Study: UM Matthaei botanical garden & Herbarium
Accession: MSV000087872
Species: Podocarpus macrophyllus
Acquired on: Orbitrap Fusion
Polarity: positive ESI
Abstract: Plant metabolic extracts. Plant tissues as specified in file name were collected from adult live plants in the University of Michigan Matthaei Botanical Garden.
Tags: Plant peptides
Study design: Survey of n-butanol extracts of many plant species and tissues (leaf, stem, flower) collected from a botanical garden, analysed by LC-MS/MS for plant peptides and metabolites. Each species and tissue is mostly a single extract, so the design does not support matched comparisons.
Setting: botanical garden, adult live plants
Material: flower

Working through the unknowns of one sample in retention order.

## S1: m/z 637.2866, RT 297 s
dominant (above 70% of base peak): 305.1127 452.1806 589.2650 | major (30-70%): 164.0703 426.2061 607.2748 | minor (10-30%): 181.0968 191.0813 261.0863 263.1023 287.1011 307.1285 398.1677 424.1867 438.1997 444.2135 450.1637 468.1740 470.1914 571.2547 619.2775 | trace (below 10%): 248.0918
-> Neutral losses: H2O to 619.2775. Tentative formulas, best first: C33H41N4O9+, score 0.29.

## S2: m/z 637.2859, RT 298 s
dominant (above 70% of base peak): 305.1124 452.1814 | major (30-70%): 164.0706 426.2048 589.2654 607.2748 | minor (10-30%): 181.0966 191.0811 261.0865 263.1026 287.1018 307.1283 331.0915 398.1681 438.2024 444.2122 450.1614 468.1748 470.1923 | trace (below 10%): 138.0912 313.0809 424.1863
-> Neutral losses: CH2O to 607.2748. Fragments with one fitting formula: 138.0912 C8H12NO+. Tentative formulas, best first: C33H41N4O9+, score 0.27.

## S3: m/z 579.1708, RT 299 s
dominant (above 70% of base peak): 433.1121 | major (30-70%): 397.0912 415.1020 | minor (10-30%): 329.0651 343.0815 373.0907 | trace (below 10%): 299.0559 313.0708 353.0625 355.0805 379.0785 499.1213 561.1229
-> Tentatively Vitexin-2''-O-rhamnoside, CC1OC(OC2C(c3c(O)cc(O)c4c(=O)cc(-c5ccc(O)cc5)oc34)OC(CO)C(O)C2O)C(O)C(O)C1O or a related isomer (C27H30O14, [M+H]+). Confidence 0.59.
Assigned peaks: 299.0559: C16H11O6+; 313.0708: C17H13O6+; 329.0651: C17H13O7+; 343.0815: C18H15O7+; 355.0805: C19H15O7+; 373.0907: C19H17O8+; 397.0912: C21H17O8+; 415.1020: C21H19O9+; 433.1121: C21H21O10+

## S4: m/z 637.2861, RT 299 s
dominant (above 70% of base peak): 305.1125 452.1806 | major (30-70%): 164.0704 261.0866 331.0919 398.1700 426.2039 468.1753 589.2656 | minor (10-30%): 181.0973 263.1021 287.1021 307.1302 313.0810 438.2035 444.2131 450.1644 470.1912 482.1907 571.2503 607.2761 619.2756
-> Neutral losses: H2O to 619.2756, CH2O to 607.2761. Tentative formulas, best first: C33H41N4O9+, score 0.30.

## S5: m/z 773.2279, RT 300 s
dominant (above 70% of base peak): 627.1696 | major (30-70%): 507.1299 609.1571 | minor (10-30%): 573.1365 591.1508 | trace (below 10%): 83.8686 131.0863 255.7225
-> Best ion formula, uncertain: C37H41O18+. Confidence 0.70.
Assigned peaks: 131.0863: C10H11+; 507.1299: C27H23O10+; 591.1508: C31H27O12+; 627.1696: C31H31O14+

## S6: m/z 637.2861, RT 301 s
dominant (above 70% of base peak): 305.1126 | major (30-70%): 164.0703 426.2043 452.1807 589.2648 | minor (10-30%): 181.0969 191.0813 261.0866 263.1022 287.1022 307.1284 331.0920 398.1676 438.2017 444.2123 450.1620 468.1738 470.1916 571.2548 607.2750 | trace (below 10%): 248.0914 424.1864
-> Neutral losses: CH2O to 607.2750. Tentative formulas, best first: C33H41N4O9+, score 0.29.

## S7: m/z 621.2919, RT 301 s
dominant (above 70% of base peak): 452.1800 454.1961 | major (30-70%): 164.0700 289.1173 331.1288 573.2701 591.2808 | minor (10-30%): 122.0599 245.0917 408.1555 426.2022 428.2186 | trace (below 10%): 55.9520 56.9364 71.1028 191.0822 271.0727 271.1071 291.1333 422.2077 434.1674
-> Best ion formula, uncertain: C32H45O12+. A better scan would help confirm this. Much of the strong signal is not assigned to this ion.

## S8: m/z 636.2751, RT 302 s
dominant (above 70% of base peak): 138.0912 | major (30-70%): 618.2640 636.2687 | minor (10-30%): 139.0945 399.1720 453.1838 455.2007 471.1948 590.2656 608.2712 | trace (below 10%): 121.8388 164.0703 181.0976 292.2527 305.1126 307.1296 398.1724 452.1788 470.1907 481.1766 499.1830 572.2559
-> C33H39N4O9+; most likely C33H38N4O9 as [M+H]+. No structure assigned. What was isolated is the M+1 isotope of that ion. Confidence 0.84.

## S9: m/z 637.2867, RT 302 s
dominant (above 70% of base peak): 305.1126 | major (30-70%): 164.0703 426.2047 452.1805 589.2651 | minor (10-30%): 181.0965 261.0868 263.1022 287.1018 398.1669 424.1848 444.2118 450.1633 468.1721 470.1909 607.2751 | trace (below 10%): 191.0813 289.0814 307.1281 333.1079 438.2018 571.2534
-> Best ion formula, uncertain: C33H41N4O9+. Another ion of the same compound would help confirm this. Confidence 0.72.
Assigned peaks: 164.0703: C9H10NO2+; 181.0965: C9H13N2O2+; 191.0813: C10H11N2O2+; 261.0868: C13H13N2O4+; 263.1022: C13H15N2O4+; 287.1018: C15H15N2O4+; 289.0814: C14H13N2O5+; 305.1126: C15H17N2O5+; 307.1281: C15H19N2O5+; 333.1079: C16H17N2O6+; 398.1669: C30H22O+•; 424.1848: C20H28N2O8+•; 438.2018: C24H28N3O5+; 444.2118: C23H30N3O6+; 450.1633: C21H26N2O9+•; 452.1805: C24H26N3O6+; 470.1909: C24H28N3O7+; 571.2534: C32H35N4O6+ (CH6O3 lost); 589.2651: C32H37N4O7+ (CH4O2 lost); 607.2751: C32H39N4O8+ (CH2O lost)

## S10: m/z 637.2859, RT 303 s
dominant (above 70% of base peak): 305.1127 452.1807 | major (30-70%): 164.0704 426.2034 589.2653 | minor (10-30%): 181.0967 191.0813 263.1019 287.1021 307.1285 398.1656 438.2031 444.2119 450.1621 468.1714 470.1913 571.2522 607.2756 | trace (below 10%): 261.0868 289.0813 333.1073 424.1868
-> C33H41N4O9+; most likely C33H40N4O9 as [M+H]+. No structure assigned. A better scan would help confirm this. Confidence 0.74.
Assigned peaks: 164.0704: C9H10NO2+; 181.0967: C9H13N2O2+; 191.0813: C10H11N2O2+; 261.0868: C13H13N2O4+; 263.1019: C13H15N2O4+; 287.1021: C15H15N2O4+; 289.0813: C14H13N2O5+; 305.1127: C15H17N2O5+; 307.1285: C15H19N2O5+; 333.1073: C16H17N2O6+; 398.1656: C30H22O+•; 424.1868: C23H26N3O5+; 438.2031: C24H28N3O5+; 444.2119: C23H30N3O6+; 450.1621: C21H26N2O9+•; 452.1807: C24H26N3O6+; 470.1913: C24H28N3O7+; 571.2522: C29H37N3O9+•; 589.2653: C32H37N4O7+ (CH4O2 lost); 607.2756: C32H39N4O8+ (CH2O lost)

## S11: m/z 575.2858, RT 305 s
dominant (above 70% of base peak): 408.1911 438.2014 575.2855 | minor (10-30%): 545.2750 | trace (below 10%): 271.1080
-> Best ion formula, uncertain: C32H39N4O6+. Confidence 0.63.
Assigned peaks: 408.1911: C23H26N3O4+; 438.2014: C24H28N3O5+; 545.2750: C31H37N4O5+ (CH2O lost); 575.2855: C32H39N4O6+ (precursor)

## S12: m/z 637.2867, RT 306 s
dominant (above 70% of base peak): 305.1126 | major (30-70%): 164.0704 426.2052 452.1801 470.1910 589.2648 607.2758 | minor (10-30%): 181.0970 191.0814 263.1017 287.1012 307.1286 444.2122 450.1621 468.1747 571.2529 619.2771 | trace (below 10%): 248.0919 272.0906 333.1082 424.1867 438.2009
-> C33H41N4O9+; most likely C33H40N4O9 as [M+H]+. No structure assigned. A better scan would help confirm this. Confidence 0.78.
Assigned peaks: 164.0704: C9H10NO2+; 181.0970: C9H13N2O2+; 191.0814: C10H11N2O2+; 248.0919: C13H14NO4+; 263.1017: C13H15N2O4+; 305.1126: C15H17N2O5+; 307.1286: C15H19N2O5+; 333.1082: C16H17N2O6+; 424.1867: C23H26N3O5+; 438.2009: C24H28N3O5+; 444.2122: C23H30N3O6+; 450.1621: C21H26N2O9+•; 452.1801: C24H26N3O6+; 470.1910: C24H28N3O7+; 571.2529: C29H37N3O9+•; 589.2648: C32H37N4O7+ (CH4O2 lost); 607.2758: C32H39N4O8+ (CH2O lost); 619.2771: C33H39N4O8+ (H2O lost)

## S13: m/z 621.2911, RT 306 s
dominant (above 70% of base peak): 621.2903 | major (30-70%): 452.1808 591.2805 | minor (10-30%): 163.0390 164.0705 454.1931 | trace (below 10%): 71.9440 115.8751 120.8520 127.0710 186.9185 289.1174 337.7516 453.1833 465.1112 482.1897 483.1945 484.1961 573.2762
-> Ion formula C32H45O12+; adduct and structure open. A better scan would help confirm this.

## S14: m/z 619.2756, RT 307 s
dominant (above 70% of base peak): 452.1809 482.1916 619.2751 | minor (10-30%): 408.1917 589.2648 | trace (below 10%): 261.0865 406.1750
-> C33H39N4O8+; most likely C33H38N4O8 as [M+H]+. No structure assigned. Confidence 0.75.
Assigned peaks: 261.0865: C13H13N2O4+; 406.1750: C23H24N3O4+; 408.1917: C23H26N3O4+; 452.1809: C24H26N3O6+; 482.1916: C25H28N3O7+; 589.2648: C32H37N4O7+ (CH2O lost); 619.2751: C33H39N4O8+ (precursor)

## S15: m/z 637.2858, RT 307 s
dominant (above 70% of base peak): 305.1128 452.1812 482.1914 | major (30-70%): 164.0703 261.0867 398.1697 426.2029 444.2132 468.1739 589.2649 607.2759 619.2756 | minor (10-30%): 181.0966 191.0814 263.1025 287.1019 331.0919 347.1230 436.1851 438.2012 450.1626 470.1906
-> C33H41N4O9+; most likely C33H40N4O9 as [M+H]+. No structure assigned. A better scan would help confirm this. Confidence 0.72.
Assigned peaks: 164.0703: C9H10NO2+; 181.0966: C9H13N2O2+; 191.0814: C10H11N2O2+; 261.0867: C13H13N2O4+; 263.1025: C13H15N2O4+; 287.1019: C15H15N2O4+; 305.1128: C15H17N2O5+; 331.0919: C16H15N2O6+; 347.1230: C17H19N2O6+; 398.1697: C21H24N3O5+; 426.2029: C23H28N3O5+; 436.1851: C21H28N2O8+•; 438.2012: C24H28N3O5+; 444.2132: C23H30N3O6+; 450.1626: C21H26N2O9+•; 452.1812: C24H26N3O6+; 470.1906: C24H28N3O7+; 482.1914: C25H28N3O7+; 589.2649: C32H37N4O7+ (CH4O2 lost); 607.2759: C32H39N4O8+ (CH2O lost); 619.2756: C33H39N4O8+ (H2O lost)
